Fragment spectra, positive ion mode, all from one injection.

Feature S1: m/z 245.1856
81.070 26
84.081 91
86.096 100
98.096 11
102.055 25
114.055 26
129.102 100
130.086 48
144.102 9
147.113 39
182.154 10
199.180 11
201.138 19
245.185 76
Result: Neutral losses: CH2O2 to 199.180. Fragments: 130.086 C6H12NO2+, 129.102 C6H13N2O+, 86.096 C5H12N+, 84.081 C5H10N+. Tentatively 6-amino-2-(hexanoylamino)hexanoic acid, CCCCCC(=O)NC(CCCCN)C(=O)O (C12H24N2O3, [M+H]+). Class: Carboxylic acids and derivatives. RT 77 s.
Chance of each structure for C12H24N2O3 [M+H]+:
6-amino-2-(hexanoylamino)hexanoic acid, CCCCCC(=O)NC(CCCCN)C(=O)O (0.60)
2-amino-6-(hexanoylamino)hexanoic acid, CCCCCC(=O)NCCCCC(N)C(=O)O (0.05)
other (0.35)

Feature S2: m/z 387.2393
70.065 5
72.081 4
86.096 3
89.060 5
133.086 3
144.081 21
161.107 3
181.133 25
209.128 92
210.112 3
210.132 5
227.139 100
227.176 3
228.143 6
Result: By mass alone: 144.081 C10H10N+, 89.060 C4H9O2+. RT 69 s.

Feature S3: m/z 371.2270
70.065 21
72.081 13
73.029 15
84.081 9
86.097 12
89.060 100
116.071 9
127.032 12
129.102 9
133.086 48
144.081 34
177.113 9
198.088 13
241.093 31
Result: By mass alone: 144.081 C10H10N+, 133.086 C6H13O3+, 89.060 C4H9O2+, 73.029 C3H5O2+, 70.065 C4H8N+. Possible markers: 133.086 (polyethylene glycol unit), 89.060 (polyethylene glycol unit), 70.065 (proline immonium). RT 76 s.

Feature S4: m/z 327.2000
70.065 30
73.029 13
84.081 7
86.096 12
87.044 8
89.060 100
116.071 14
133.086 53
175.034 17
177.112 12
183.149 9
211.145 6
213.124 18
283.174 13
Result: By mass alone: 133.086 C6H13O3+, 116.071 C5H10NO2+, 89.060 C4H9O2+, 73.029 C3H5O2+, 70.065 C4H8N+. Possible markers: 133.086 (polyethylene glycol unit), 89.060 (polyethylene glycol unit), 70.065 (proline immonium). RT 59 s.

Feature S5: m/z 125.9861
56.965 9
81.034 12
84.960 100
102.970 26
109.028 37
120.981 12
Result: Probably not a sample metabolite as such: calcium adduct ion, CaC3H4NO2+. RT 63 s.

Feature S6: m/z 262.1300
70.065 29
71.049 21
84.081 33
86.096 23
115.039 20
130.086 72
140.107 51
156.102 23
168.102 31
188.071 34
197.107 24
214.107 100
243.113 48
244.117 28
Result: By mass alone: 156.102 C8H14NO2+, 140.107 C8H14NO+, 130.086 C6H12NO2+, 84.081 C5H10N+, 70.065 C4H8N+. Possible markers: 84.081 (lysine or pipecolate immonium), 70.065 (proline immonium). RT 70 s.

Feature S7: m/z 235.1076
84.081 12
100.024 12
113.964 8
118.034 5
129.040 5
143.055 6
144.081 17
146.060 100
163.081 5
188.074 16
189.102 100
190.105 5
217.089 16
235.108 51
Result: Neutral losses: CH2O2 to 189.102. Likely formula C12H14N2O3 ([M+H]+, ion C12H15N2O3+). RT 61 s.
Chance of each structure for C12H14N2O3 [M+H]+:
2-amino-4-(5-hydroxy-1H-indol-3-yl)butanoic acid, NC(CCc1c[nH]c2ccc(O)cc12)C(=O)O (0.14)
other (0.86)

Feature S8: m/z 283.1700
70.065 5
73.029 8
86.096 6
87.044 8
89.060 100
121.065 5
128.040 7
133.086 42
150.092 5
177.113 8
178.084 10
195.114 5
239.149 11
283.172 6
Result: By mass alone: 133.086 C6H13O3+, 89.060 C4H9O2+, 87.044 C4H7O2+, 86.096 C5H12N+, 73.029 C3H5O2+. Possible markers: 133.086 (polyethylene glycol unit), 89.060 (polyethylene glycol unit). RT 77 s.

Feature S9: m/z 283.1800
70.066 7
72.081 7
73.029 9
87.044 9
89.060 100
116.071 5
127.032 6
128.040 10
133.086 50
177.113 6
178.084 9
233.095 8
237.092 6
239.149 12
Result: By mass alone: 133.086 C6H13O3+, 89.060 C4H9O2+, 73.029 C3H5O2+, 72.081 C4H10N+, 70.066 C4H8N+. Possible markers: 133.086 (polyethylene glycol unit), 89.060 (polyethylene glycol unit). RT 66 s.

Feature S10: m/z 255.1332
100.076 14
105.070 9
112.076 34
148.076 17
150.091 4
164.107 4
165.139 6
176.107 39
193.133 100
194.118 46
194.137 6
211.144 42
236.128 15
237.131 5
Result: Neutral losses: CO2 to 211.144. Likely formula C12H18N2O4 ([M+H]+, ion C12H19N2O4+). RT 57 s.

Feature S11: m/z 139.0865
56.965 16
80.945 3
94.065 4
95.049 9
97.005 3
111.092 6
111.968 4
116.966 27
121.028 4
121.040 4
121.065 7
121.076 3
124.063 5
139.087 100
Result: Neutral losses: H2O to 121.076, CO to 111.092, CH3NO to 94.065. Fragments: 111.092 C6H11N2+, 95.049 C6H7O+, 94.065 C6H8N+. Likely formula C7H10N2O ([M+H]+, ion C7H11N2O+). RT 74 s.

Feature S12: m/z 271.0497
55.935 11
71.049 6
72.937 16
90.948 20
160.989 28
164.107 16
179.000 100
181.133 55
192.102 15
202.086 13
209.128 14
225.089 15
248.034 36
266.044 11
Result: Probably not a sample metabolite as such: iron adduct ion, FeC10H17NO4+. RT 63 s.

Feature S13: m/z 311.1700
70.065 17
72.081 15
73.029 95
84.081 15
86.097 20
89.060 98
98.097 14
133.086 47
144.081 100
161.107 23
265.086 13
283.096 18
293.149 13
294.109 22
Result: By mass alone: 161.107 C10H13N2+, 144.081 C10H10N+, 89.060 C4H9O2+, 86.097 C5H12N+, 73.029 C3H5O2+. Possible markers: 89.060 (polyethylene glycol unit), 86.097 (leucine or isoleucine immonium). RT 73 s.

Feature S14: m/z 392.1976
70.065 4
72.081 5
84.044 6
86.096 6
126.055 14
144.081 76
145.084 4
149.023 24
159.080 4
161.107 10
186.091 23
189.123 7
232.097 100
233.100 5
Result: By mass alone: 161.107 C10H13N2+, 144.081 C10H10N+, 126.055 C6H8NO2+, 86.096 C5H12N+, 84.044 C4H6NO+. RT 67 s.

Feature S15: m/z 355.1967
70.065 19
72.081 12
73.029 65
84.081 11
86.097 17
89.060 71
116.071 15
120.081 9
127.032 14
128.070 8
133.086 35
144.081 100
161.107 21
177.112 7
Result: By mass alone: 161.107 C10H13N2+, 144.081 C10H10N+, 133.086 C6H13O3+, 89.060 C4H9O2+, 73.029 C3H5O2+. Possible markers: 133.086 (polyethylene glycol unit), 89.060 (polyethylene glycol unit). Formula candidates: C16H27N4O5+ (87% of fragment height). RT 73 s.

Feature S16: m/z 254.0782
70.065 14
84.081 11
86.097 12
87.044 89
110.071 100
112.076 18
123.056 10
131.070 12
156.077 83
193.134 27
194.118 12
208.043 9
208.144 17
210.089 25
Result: Neutral losses: CO2 to 210.089. Ion formula probably C13H13NNaO3+. This ion alone may not settle the call. RT 69 s.

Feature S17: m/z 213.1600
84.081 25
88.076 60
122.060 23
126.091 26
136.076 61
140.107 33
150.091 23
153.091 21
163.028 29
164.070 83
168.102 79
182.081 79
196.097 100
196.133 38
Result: Neutral losses: NH3 to 196.133, C2H7N to 168.102. Ion formula probably C11H21N2O2+. RT 73 s.

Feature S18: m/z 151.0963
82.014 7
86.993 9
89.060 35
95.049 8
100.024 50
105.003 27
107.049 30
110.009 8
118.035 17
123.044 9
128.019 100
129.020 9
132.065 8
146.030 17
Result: Ion formula C6H15O4+; adduct and structure open. Some main peaks are unassigned, so the spectrum may be mixed. RT 67 s.

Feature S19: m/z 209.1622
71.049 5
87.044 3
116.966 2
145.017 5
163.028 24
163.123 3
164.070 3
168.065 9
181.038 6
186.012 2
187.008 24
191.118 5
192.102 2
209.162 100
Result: Ion formula C10H22N2NaO+; adduct and structure open. This ion alone may not settle the call. RT 62 s.

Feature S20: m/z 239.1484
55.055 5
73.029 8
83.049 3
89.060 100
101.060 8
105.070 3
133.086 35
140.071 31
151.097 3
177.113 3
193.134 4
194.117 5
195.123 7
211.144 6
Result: Assigned ions: 133.086 C6H13O3+, 89.060 C4H9O2+. Tentatively pentaethylene glycol, OCCOCCOCCOCCOCCO or a related isomer (C10H22O6, [M+H]+). RT 58 s.
Chance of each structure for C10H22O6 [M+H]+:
pentaethylene glycol, OCCOCCOCCOCCOCCO (0.43)
other (0.57)

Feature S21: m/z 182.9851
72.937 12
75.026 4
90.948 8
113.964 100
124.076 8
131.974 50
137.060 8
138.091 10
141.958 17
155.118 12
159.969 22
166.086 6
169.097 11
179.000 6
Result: Likely inorganic or metal-containing ion. RT 66 s.

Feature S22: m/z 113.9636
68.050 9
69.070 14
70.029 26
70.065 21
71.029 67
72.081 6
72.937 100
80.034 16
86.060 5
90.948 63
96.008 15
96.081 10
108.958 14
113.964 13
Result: Probably not a sample metabolite as such: iron adduct ion, FeC2H4NO+. RT 72 s.

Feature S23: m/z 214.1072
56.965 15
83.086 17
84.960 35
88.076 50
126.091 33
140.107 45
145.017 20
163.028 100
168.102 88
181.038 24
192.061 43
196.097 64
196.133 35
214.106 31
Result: Neutral losses: H2O to 196.097, CH2O2 to 168.102, C2H2O3 to 140.107. Ion formula C10H16NO4+; adduct and structure open. RT 66 s.

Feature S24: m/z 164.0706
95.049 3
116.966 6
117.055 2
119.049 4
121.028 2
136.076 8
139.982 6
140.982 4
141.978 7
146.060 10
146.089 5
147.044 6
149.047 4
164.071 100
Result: Neutral losses: NH3 to 147.044, H2O to 146.060, CO to 136.076, CH3NO to 119.049. Likely formula C9H9NO2 ([M+H]+, ion C9H10NO2+). RT 79 s.

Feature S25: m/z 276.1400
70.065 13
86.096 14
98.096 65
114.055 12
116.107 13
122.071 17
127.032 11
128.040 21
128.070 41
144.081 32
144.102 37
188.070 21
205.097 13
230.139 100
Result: By mass alone: 144.081 C10H10N+, 116.107 C6H14NO+, 98.096 C6H12N+, 86.096 C5H12N+, 70.065 C4H8N+. RT 76 s.

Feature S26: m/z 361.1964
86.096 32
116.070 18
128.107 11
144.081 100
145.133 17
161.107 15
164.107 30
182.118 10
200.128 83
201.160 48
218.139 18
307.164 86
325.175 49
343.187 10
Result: Neutral losses: H2O to 343.187, 2 H2O to 325.175, 3 H2O to 307.164. Likely formula C16H28N2O7 ([M+H]+, ion C16H29N2O7+). Class: Carboxylic acids and derivatives. This scan alone may not settle the call. RT 74 s.

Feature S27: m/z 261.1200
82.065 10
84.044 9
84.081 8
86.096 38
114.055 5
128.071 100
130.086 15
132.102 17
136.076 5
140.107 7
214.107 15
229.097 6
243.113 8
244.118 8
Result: By mass alone: 132.102 C6H14NO2+, 130.086 C6H12NO2+, 128.071 C6H10NO2+, 86.096 C5H12N+, 82.065 C5H8N+. Possible markers: 86.096 (leucine or isoleucine immonium). Formula candidates: C7H22N2O6P+ (88% of fragment height). RT 59 s.

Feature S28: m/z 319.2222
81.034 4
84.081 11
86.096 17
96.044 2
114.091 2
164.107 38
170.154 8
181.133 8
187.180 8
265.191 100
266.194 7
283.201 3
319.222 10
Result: Neutral losses: 3 H2O to 265.191. Formula candidates: C15H31N2O5+ (86% of fragment height). Top candidate: [M+H]+ of C15H30N2O5. Under C15H31N2O5+: fragment formulas: 265.191 C15H25N2O2+, 164.107 C10H14NO+. RT 69 s.

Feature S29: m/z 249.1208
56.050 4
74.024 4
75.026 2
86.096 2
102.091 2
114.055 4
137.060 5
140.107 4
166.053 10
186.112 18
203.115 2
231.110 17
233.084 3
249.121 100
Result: Neutral losses: H2O to 231.110, CH2O2 to 203.115. Ion formula probably C11H18N2NaO3+. RT 70 s.

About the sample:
Source given for the study: environmental samples
Instrument: Q Exactive
Study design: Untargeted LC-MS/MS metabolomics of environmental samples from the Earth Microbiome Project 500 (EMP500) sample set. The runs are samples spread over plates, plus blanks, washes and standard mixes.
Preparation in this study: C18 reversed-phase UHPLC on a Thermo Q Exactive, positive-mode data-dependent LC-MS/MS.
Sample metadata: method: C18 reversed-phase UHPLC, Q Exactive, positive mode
Dataset: EMP 500 Metabolomics
Accession: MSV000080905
